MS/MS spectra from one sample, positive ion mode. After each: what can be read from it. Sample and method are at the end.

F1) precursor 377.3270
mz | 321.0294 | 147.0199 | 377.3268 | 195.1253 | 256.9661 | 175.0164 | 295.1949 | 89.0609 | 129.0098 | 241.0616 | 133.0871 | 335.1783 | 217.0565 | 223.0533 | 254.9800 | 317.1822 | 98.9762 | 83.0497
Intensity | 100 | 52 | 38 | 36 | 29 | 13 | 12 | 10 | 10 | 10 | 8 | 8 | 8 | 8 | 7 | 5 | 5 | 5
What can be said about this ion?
Best ion formula, uncertain: C21H45O5+. tR 2.1 min.

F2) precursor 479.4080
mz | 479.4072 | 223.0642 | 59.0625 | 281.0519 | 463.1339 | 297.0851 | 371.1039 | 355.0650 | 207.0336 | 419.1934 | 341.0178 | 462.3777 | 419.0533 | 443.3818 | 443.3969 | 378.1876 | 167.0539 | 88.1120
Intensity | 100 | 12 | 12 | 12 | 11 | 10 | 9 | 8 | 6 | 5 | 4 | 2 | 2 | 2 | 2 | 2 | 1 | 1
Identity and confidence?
Best ion formula, uncertain: C25H55N2O6+. This ion alone may not settle the call. tR 2.1 min.

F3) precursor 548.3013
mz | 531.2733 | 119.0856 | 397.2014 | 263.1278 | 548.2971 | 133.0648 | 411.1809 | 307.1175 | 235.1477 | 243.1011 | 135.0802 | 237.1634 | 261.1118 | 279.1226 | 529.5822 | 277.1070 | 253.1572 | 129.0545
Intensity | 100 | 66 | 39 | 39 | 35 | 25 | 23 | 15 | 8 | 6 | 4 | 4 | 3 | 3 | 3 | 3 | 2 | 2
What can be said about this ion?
Fragments: 531.2733 C33H39O6+, 119.0856 C9H11+. Ion C33H42NO6+, likely [M+NH4]+ of C33H38O6; structure open. tR 2.1 min.

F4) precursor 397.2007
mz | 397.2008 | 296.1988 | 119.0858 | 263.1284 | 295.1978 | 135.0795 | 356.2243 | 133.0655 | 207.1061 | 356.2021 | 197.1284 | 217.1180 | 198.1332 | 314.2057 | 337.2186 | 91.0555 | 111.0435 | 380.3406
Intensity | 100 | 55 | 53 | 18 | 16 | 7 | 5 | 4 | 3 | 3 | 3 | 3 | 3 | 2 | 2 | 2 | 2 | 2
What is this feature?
Best ion formula, uncertain: C24H29O5+. tR 2.2 min.
Structure candidates for C24H30O6 [M+H-H2O]+, most likely first: Dimethyldibenzylidene sorbitol, Cc1ccc(C2OC3COC(c4ccc(C)c(C)c4)OC3C(C(O)CO)O2)cc1C, p=0.17 | not listed, p=0.83

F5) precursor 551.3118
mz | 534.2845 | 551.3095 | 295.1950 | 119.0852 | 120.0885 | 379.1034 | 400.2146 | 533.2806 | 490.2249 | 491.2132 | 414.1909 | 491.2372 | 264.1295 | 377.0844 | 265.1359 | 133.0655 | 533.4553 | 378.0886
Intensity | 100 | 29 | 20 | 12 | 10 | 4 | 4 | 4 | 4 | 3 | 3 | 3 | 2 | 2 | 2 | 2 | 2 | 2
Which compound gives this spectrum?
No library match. Ranked ion formulas (unconfirmed): C32H43N2O6+ 0.48. Precursor loses NH3 to 534.2845. Fragments with one fitting formula: 119.0852 C9H11+. tR 2.2 min.

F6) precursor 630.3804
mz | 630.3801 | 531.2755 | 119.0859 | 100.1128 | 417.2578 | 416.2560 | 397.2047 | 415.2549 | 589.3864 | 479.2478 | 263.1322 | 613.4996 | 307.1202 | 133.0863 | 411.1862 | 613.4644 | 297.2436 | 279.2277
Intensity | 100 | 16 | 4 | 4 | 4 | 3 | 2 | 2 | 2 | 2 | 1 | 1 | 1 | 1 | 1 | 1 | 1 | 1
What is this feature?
Best ion formula, uncertain: C28H52N7O9+. The call may need more than this one scan. tR 2.2 min.

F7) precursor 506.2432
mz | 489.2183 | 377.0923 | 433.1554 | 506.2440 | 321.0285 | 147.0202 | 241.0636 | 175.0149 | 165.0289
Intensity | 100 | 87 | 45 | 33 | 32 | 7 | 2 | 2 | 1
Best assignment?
Peaks explained: 489.2183 C23H39O7P2+, 433.1554 C19H31O7P2+, 377.0923 C15H23O7P2+, 321.0285 C11H15O7P2+. Ion C23H42NO7P2+, likely [M+NH4]+ of C23H38O7P2; structure open. tR 2.2 min.
Structure candidates for C23H38O7P2 [M+NH4]+, most likely first: CC(C)(C)c1cc(C(C)(C)C)c(OP2OCC3(CO2)COP(=O)(O)OC3)c(C(C)(C)C)c1 (in silico), p=0.18 | not listed, p=0.82

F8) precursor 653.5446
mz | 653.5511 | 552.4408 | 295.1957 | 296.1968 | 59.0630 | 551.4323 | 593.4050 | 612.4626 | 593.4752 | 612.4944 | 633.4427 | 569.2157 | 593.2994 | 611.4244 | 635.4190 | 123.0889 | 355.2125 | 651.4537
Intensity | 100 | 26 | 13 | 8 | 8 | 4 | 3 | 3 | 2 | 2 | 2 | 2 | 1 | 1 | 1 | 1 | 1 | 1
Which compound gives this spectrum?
Best ion formula, uncertain: C38H73N2O6+. This ion alone may not settle the call. tR 2.2 min.

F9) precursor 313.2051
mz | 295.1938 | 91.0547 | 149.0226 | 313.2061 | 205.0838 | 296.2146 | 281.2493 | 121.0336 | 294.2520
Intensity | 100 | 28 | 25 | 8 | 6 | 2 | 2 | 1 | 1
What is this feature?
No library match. Ranked ion formulas (unconfirmed): C16H30N2O2P+ 0.45. Precursor loses H2O to 295.1938. Fragments with one fitting formula: 91.0547 C7H7+. tR 2.2 min.

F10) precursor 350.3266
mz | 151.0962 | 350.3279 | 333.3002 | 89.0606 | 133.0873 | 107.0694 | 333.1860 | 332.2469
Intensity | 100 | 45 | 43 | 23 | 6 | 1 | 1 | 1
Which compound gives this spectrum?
Fragments: 333.3002 C19H41O4+, 151.0962 C6H15O4+. Tentatively 2-[2-(2-tridecoxyethoxy)ethoxy]ethanol, CCCCCCCCCCCCCOCCOCCOCCO or a related isomer (C19H40O4, [M+NH4]+). Class: Organooxygen compounds. tR 2.3 min.
Structure candidates for C19H40O4 [M+NH4]+, most likely first: 2-[2-(2-tridecoxyethoxy)ethoxy]ethanol, CCCCCCCCCCCCCOCCOCCOCCO, p=0.51 | not listed, p=0.49

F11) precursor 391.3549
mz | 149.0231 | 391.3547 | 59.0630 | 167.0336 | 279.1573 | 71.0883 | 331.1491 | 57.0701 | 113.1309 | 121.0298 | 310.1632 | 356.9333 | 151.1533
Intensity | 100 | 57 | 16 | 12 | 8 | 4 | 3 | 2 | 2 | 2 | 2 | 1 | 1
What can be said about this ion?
Best ion formula, uncertain: C21H47N2O4+. This ion alone may not settle the call. tR 2.3 min.

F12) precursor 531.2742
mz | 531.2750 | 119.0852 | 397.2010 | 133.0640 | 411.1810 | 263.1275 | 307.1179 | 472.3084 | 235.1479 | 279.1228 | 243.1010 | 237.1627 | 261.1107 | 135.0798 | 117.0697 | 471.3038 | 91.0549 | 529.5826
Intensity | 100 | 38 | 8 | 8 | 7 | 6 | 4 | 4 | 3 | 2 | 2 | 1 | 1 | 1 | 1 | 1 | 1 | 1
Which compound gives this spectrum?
Best ion formula, uncertain: C33H39O6+. This ion alone may not settle the call. tR 2.3 min.

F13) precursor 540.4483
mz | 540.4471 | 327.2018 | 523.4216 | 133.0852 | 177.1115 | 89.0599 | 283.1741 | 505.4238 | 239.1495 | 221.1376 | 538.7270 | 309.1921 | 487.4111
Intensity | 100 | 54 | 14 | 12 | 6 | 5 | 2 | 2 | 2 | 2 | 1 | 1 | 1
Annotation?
Peaks explained: 523.4216 C28H59O8+, 327.2018 C14H31O8+. Ion C28H62NO8+, likely [M+NH4]+ of C28H58O8; structure open. tR 2.4 min.
Structure candidates for C28H58O8 [M+NH4]+, most likely first: CCCCCCCCCCCCCCOCCOCCOCCOCCOCCOCCOCCO, p=0.26 | CCCCCCCCCCCCC(C)OCCOCCOCCOCCOCCOCCOCCO (in silico), p=0.06 | not listed, p=0.68

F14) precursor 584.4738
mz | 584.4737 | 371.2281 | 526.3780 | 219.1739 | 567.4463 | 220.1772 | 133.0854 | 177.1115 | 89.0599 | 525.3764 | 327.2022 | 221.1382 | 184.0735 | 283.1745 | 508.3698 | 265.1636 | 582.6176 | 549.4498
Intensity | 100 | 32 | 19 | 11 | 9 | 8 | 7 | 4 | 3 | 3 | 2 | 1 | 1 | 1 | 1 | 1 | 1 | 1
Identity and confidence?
Peaks explained: 567.4463 C30H63O9+, 371.2281 C16H35O9+, 219.1739 C15H23O+, 177.1115 C8H17O4+, 133.0854 C6H13O3+, 89.0599 C4H9O2+. Tentatively CCCCCCCCCCCCCCOCCOCCOCCOCCOCCOCCOCCOCCO or a related isomer (C30H62O9, [M+NH4]+). Class: Organooxygen compounds. tR 2.4 min.
Structure candidates for C30H62O9 [M+NH4]+, most likely first: CCCCCCCCCCCCCCOCCOCCOCCOCCOCCOCCOCCOCCO, p=0.39 | CCCCCCCCCCCCC(C)OCCOCCOCCOCCOCCOCCOCCOCCO (in silico), p=0.05 | not listed, p=0.56

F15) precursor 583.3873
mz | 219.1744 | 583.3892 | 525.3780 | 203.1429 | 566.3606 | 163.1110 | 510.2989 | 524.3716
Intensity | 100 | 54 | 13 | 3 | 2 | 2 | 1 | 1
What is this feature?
Peaks explained: 525.3780 C31H49N4O3+, 219.1744 C15H23O+. Best ion formula, uncertain: C33H51N4O5+. tR 2.5 min.
Structure candidates for C33H47N3O5 [M+NH4]+, most likely first: CC(C)(C)c1cc(Cn2c(=O)[nH]c(=O)n(Cc3cc(C(C)(C)C)c(O)c(C(C)(C)C)c3)c2=O)cc(C(C)(C)C)c1O, p=0.46 | not listed, p=0.54

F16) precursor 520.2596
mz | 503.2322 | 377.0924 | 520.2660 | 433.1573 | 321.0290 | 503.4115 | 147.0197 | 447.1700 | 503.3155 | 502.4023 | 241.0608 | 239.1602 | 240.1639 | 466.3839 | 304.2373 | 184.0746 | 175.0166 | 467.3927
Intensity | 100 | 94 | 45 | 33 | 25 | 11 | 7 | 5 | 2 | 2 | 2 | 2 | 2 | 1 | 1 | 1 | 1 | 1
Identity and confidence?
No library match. Ranked ion formulas (unconfirmed): C33H34N3O3+ 0.59. The first would be C33H33N3O3 as [M+H]+. Under C33H34N3O3+: fragments: 503.2322 C33H31N2O3+, 447.1700 C29H23N2O3+, 433.1573 C28H21N2O3+, 377.0924 C24H13N2O3+. Precursor loses NH3 to 503.2322. tR 2.5 min.

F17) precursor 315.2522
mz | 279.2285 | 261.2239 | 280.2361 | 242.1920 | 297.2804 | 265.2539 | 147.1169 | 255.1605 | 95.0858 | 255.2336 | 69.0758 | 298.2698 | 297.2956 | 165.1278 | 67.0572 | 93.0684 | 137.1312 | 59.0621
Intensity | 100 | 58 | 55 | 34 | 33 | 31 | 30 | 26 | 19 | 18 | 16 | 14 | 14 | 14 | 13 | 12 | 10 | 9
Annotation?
Best ion formula, uncertain: C18H35O4+. tR 2.5 min.

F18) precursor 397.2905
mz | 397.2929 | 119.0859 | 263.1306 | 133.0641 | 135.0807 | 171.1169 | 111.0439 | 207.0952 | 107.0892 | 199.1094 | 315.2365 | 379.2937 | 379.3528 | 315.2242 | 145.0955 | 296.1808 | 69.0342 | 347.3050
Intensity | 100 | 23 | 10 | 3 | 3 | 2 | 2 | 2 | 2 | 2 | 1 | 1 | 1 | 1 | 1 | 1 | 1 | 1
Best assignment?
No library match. Formula: undetermined. Fragments with one fitting formula: 171.1169 C13H15+, 119.0859 C9H11+. tR 2.5 min.

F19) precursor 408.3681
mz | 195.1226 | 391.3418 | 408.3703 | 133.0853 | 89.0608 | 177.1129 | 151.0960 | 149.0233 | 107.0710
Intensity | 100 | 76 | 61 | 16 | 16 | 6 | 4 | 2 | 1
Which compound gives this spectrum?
Fragment formulas: 391.3418 C22H47O5+, 195.1226 C8H19O5+, 151.0960 C6H15O4+. Tentatively 2-[2-[2-(2-tetradecoxyethoxy)ethoxy]ethoxy]ethanol, CCCCCCCCCCCCCCOCCOCCOCCOCCO or a related isomer (C22H46O5, [M+NH4]+). Class: Organooxygen compounds. tR 2.5 min.
Structure candidates for C22H46O5 [M+NH4]+, most likely first: 2-[2-[2-(2-tetradecoxyethoxy)ethoxy]ethoxy]ethanol, CCCCCCCCCCCCCCOCCOCCOCCOCCO, p=0.51 | not listed, p=0.49

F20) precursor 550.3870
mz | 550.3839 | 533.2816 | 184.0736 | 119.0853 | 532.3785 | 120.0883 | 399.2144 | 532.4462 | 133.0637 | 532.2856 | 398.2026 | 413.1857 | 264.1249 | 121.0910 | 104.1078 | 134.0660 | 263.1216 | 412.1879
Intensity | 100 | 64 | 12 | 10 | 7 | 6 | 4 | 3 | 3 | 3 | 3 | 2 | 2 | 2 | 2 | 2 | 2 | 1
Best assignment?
The ion is C28H57NO7P+. tR 2.6 min.

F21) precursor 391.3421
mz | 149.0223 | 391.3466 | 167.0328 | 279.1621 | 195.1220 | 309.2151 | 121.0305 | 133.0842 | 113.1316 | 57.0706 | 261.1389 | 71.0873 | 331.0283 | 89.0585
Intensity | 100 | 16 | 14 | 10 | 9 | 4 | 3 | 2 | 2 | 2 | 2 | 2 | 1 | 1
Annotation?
The ion is C22H47O5+. This ion alone may not settle the call. tR 2.6 min.

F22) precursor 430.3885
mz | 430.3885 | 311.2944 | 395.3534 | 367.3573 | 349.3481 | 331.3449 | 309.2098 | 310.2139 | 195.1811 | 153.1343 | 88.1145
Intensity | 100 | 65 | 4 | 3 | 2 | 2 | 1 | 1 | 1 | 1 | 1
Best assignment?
Best ion formula, uncertain: C25H52NO4+. A better scan would help confirm this. tR 2.6 min.
Structure candidates, most likely first: 2-[2-[2-(methylamino)ethoxy]ethoxy]ethyl octadecanoate, CCCCCCCCCCCCCCCCCC(=O)OCCOCCOCCNC as [M+H]+, p=0.06 | bis(2-hydroxyethyl)-methyl-(2-octadecanoyloxyethyl)azanium, CCCCCCCCCCCCCCCCCC(=O)OCC[N+](C)(CCO)CCO as [M]+, p=0.04 | not listed, p=0.90

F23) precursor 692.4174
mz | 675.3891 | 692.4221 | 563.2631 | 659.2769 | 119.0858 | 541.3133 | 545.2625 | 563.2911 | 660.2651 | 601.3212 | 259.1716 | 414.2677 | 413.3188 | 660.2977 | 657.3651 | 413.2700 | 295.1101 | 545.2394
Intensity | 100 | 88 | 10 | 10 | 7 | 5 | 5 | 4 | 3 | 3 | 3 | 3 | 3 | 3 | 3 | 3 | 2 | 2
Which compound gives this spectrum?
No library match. Ranked ion formulas (unconfirmed): C36H58N3O10+ 0.09. Precursor loses NH3 to 675.3891. Fragments with one fitting formula: 119.0858 C9H11+. tR 2.6 min.

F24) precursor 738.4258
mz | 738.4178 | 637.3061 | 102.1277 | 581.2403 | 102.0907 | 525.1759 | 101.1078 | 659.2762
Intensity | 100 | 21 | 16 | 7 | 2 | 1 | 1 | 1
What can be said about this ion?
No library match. Formula: undetermined. Fragments with one fitting formula: 102.1277 C6H16N+, 101.1078 C5H13N2+. tR 2.7 min.

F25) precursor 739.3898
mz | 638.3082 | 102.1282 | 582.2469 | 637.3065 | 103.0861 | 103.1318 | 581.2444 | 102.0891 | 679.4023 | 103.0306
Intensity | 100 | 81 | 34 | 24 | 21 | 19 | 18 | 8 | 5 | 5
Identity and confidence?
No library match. Formula: undetermined. Fragments with one fitting formula: 103.0861 C4H11N2O+, 102.1282 C6H16N+. tR 2.7 min.

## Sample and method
Run type: pooled QC
Method: reversed-phase LC-MS QTOF positive mode
Project: Metabolomics Workbench ST000744 - GNPS - Metabolomics of intensive weight management clinic (IWMC) weight loss
MassIVE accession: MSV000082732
